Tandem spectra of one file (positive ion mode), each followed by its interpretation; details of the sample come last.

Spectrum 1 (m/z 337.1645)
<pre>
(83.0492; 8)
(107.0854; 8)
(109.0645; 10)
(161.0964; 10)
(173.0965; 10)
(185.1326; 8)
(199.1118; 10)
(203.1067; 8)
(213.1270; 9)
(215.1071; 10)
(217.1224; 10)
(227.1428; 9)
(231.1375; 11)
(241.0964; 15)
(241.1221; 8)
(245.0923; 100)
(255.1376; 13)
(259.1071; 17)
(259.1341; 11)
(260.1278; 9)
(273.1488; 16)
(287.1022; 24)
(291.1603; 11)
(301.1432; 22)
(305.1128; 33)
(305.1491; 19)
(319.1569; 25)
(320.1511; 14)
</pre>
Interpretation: Likely formula C18H24O6 ([M+H]+, ion C18H25O6+). RT = 296 s

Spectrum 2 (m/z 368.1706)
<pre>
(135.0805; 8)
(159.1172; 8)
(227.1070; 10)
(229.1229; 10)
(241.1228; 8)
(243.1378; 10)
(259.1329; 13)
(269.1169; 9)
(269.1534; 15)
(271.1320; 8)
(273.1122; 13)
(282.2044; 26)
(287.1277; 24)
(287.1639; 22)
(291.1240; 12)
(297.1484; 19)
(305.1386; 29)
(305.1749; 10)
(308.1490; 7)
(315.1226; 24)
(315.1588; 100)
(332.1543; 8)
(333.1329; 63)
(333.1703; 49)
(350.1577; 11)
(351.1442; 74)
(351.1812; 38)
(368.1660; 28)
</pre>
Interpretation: Likely formula C18H22O7 ([M+NH4]+, ion C18H26NO7+). RT = 303 s

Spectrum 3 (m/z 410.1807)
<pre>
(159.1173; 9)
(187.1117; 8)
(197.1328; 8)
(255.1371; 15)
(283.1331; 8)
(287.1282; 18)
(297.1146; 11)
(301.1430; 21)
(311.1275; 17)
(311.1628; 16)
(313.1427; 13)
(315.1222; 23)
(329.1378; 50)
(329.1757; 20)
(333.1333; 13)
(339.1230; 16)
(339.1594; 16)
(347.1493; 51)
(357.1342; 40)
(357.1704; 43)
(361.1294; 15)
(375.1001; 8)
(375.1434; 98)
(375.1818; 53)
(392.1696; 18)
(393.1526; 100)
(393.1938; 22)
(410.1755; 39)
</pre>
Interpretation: Likely formula C20H24O8 ([M+NH4]+, ion C20H28NO8+). RT = 302 s.
Fragment ions: 159.1173 C12H15+; 187.1117 C13H15O+; 197.1328 C15H17+; 255.1371 C17H19O2+; 283.1331 C18H19O3+; 287.1282 C17H19O4+; 301.1430 C18H21O4+; 311.1275 C19H19O4+ (loss of CH9NO4); 313.1427 C19H21O4+ (loss of CH7NO4); 315.1222 C18H19O5+ (loss of C2H9NO3); 329.1378 C19H21O5+ (loss of CH7NO3); 333.1333 C18H21O6+ (loss of C2H7NO2); 339.1230 C20H19O5+ (loss of H9NO3); 347.1493 C19H23O6+ (loss of CH5NO2); 357.1342 C20H21O6+ (loss of 2 H2O + NH3); 375.1434 C20H23O7+ (loss of H2O + NH3); 392.1696 C20H26NO7+ (loss of H2O)

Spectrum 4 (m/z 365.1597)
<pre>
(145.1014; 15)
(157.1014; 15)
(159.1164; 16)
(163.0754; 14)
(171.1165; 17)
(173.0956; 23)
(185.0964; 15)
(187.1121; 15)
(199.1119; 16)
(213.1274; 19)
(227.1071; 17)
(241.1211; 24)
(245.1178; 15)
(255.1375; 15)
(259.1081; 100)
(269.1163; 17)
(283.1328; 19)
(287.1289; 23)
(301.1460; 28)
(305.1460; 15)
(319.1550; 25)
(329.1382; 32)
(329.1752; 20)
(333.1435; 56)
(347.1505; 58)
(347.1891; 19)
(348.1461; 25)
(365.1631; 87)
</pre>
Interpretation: Mass differences fit 2 H2O to 329.1382, CH2O2 to 319.1550, C6H12O6 to 185.0964. Small ions: 171.1165 C13H15+, 159.1164 C12H15+, 157.1014 C12H13+, 145.1014 C11H13+. RT = 302 s

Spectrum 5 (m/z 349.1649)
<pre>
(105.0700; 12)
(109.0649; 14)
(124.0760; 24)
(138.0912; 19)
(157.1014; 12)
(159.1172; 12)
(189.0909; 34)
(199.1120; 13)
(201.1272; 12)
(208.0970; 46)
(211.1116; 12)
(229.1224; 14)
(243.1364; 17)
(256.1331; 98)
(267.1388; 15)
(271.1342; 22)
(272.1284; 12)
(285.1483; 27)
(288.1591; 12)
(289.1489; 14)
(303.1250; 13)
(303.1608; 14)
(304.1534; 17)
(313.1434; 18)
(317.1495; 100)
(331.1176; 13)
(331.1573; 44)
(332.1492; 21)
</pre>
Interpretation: Mass differences fit 2 H2O to 313.1434, CH2O2 + H2O to 285.1483. Small ions: 159.1172 C12H15+, 157.1014 C12H13+, 138.0912 C8H12NO+, 124.0760 C7H10NO+, 109.0649 C7H9O+, 105.0700 C8H9+. RT = 307 s

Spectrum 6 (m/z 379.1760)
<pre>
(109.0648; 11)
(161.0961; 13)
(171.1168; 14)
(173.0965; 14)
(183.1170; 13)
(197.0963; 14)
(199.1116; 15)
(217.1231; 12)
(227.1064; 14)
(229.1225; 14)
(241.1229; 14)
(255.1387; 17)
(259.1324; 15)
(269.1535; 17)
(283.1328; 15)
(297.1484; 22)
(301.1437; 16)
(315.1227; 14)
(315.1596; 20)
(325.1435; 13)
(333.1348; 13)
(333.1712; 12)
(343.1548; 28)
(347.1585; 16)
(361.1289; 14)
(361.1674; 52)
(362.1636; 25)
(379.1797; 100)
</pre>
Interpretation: Mass differences fit 2 H2O to 343.1548, C2H6O to 333.1348, CH2O2 + H2O to 315.1596, C6H12O6 to 199.1116. Small ions: 171.1168 C13H15+, 109.0648 C7H9O+. RT = 305 s

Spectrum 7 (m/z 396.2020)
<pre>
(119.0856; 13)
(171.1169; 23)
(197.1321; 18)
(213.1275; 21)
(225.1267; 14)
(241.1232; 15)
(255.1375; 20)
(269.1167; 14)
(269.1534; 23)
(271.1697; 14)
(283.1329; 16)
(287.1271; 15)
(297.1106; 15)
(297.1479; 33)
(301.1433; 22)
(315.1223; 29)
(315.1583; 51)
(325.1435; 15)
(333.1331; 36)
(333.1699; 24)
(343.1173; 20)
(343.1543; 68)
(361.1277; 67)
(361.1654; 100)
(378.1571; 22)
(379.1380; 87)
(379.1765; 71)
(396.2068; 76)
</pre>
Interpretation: Mass differences fit NH3 to 379.1765, H2O + NH3 to 361.1654. Small ions: 171.1169 C13H15+, 119.0856 C9H11+. RT = 300 s

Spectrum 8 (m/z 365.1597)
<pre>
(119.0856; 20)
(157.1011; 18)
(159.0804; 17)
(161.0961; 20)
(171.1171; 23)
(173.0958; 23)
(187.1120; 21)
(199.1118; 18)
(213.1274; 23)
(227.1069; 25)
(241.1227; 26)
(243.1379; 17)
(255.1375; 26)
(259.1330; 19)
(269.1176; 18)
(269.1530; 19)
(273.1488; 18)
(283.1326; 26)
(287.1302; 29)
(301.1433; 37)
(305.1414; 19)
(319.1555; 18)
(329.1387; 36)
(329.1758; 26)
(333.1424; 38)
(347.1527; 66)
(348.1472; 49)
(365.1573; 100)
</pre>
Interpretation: Composition C19H25O7+; not identified further. RT = 308 s.
Fragment ions: 119.0856 C9H11+; 157.1011 C12H13+; 159.0804 C11H11O+; 161.0961 C11H13O+; 171.1171 C13H15+; 173.0958 C12H13O+; 187.1120 C13H15O+; 199.1118 C14H15O+; 213.1274 C15H17O+; 227.1069 C15H15O2+; 241.1227 C16H17O2+; 243.1379 C16H19O2+; 255.1375 C17H19O2+; 259.1330 C16H19O3+; 269.1176 C17H17O3+ (loss of C2H8O4); 269.1530 C18H21O2+ (loss of CH4O5); 273.1488 C17H21O3+ (loss of C2H4O4); 283.1326 C18H19O3+ (loss of CH6O4); 301.1433 C18H21O4+ (loss of CH2O2 + H2O); 329.1387 C19H21O5+ (loss of 2 H2O); 365.1573 precursor
Candidates for C19H24O7 [M+H]+, with the chance of each: Nagilactone B, CC(C)c1oc(=O)cc2c1C(O)C1OC(=O)C3(C)CC(O)C(O)C2(C)C13: 0.20; 6alpha-hydroxyeurycomalactone, CC1=CC(=O)C(O)C2(C)C1C(O)C(=O)C1(C)C3C(=O)OC(C3C)C(O)C12: 0.11; not listed: 0.69

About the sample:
Source given for the study: environmental samples
Mass spectrometer: Q Exactive
Extract: solid phase extraction (PPL), methanol
Method: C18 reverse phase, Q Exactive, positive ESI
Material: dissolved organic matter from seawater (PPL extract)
Project: Lab ETNP 2017 and 2018
